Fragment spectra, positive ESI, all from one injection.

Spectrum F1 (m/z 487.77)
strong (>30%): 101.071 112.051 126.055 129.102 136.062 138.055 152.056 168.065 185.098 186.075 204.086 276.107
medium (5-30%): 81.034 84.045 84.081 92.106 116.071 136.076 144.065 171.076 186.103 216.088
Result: By mass alone: 144.065 C6H10NO3+, 116.071 C5H10NO2+, 112.051 C4H6N3O+, 101.071 C4H9N2O+, 84.081 C5H10N+, 84.045 C4H6NO+, 81.034 C5H5O+. Eluted at 5.6 min.

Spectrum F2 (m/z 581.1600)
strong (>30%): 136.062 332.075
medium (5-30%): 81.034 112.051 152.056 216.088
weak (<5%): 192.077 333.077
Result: By mass alone: 112.051 C4H6N3O+, 81.034 C5H5O+. Eluted at 5.6 min.

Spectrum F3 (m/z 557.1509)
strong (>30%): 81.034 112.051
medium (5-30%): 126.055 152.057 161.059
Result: By mass alone: 126.055 C6H8NO2+, 112.051 C4H6N3O+, 81.034 C5H5O+. Eluted at 5.6 min.

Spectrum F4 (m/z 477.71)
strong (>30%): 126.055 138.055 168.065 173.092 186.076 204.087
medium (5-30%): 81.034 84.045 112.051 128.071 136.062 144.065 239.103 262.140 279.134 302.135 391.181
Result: By mass alone: 173.092 C7H13N2O3+, 144.065 C6H10NO3+, 136.062 C5H6N5+, 128.071 C6H10NO2+, 112.051 C4H6N3O+, 84.045 C4H6NO+, 81.034 C5H5O+. Eluted at 5.6 min.

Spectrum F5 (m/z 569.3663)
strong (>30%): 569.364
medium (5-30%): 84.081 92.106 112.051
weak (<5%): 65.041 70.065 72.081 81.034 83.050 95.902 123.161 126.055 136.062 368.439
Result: By mass alone: 112.051 C4H6N3O+, 84.081 C5H10N+, 83.050 C5H7O+, 81.034 C5H5O+, 72.081 C4H10N+, 70.065 C4H8N+. Eluted at 5.6 min.

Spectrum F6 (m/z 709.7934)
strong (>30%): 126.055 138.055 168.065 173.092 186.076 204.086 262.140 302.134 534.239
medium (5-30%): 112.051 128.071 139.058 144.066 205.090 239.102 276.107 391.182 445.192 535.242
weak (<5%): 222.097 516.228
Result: By mass alone: 173.092 C7H13N2O3+, 144.066 C6H10NO3+, 112.051 C4H6N3O+. Eluted at 5.6 min.

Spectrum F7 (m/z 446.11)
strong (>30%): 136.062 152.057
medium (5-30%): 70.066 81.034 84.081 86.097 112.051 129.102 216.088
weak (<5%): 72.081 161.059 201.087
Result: By mass alone: 136.062 C5H6N5+, 112.051 C4H6N3O+, 86.097 C5H12N+, 84.081 C5H10N+, 81.034 C5H5O+, 70.066 C4H8N+. Eluted at 5.7 min.

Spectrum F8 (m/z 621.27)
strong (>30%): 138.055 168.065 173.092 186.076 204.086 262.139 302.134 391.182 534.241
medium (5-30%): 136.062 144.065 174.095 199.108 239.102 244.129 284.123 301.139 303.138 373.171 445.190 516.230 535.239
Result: By mass alone: 173.092 C7H13N2O3+, 144.065 C6H10NO3+. Eluted at 5.7 min.

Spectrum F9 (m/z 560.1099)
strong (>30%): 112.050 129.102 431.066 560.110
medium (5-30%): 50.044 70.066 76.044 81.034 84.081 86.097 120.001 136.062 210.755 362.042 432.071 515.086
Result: By mass alone: 136.062 C5H6N5+, 129.102 C6H13N2O+, 112.050 C4H6N3O+, 86.097 C5H12N+, 84.081 C5H10N+, 81.034 C5H5O+, 70.066 C4H8N+. Eluted at 5.7 min.

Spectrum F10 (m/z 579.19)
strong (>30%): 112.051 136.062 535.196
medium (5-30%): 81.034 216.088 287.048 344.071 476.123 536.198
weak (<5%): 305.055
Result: By mass alone: 112.051 C4H6N3O+, 81.034 C5H5O+. Eluted at 5.7 min.

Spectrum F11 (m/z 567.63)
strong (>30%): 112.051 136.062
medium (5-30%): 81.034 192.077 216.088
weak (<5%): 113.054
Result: By mass alone: 112.051 C4H6N3O+, 81.034 C5H5O+. Eluted at 5.7 min.

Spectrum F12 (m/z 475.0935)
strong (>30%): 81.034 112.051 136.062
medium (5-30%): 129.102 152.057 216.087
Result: By mass alone: 112.051 C4H6N3O+, 81.034 C5H5O+. Eluted at 5.7 min.

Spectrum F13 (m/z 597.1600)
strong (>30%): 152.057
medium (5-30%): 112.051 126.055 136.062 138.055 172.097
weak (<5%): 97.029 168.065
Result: By mass alone: 136.062 C5H6N5+, 126.055 C6H8NO2+, 112.051 C4H6N3O+. Eluted at 5.7 min.

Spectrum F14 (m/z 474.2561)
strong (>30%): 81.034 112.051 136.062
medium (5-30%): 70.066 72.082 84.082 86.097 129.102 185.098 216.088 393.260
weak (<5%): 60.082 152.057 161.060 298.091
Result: By mass alone: 112.051 C4H6N3O+, 86.097 C5H12N+, 84.082 C5H10N+, 81.034 C5H5O+. Eluted at 5.7 min.

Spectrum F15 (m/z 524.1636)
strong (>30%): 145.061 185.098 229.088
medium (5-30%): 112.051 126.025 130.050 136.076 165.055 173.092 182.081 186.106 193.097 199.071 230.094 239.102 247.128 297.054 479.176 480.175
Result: By mass alone: 173.092 C7H13N2O3+, 145.061 C5H9N2O3+, 130.050 C5H8NO3+, 112.051 C4H6N3O+. Eluted at 5.8 min.

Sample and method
Species: Theonella swinhoei
Instrument: Q Exactive
Study design: Extracts of Theonella swinhoei (white chemotype) sponges from Israel and Japan were analysed by LC-MS to study production of theonellamide peptides. Runs cover whole sponge, separated cell fractions and different extraction or acquisition settings.
Preparation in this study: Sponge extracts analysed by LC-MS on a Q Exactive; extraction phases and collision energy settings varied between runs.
Material: sponge tissue
Data set: Theonella swinhoei (white chemotype)
